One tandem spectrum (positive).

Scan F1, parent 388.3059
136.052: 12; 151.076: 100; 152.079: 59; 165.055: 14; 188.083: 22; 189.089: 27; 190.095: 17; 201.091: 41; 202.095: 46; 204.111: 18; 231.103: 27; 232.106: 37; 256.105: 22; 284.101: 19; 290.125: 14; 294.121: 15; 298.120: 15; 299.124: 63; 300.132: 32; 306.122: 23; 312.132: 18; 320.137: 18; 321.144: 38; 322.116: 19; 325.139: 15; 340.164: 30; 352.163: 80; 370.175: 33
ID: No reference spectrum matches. No formula scored well. Energy setting: 27.5.

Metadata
Source given for the study: Zanthoxylum armatum
MS platform: Q Exactive
Title: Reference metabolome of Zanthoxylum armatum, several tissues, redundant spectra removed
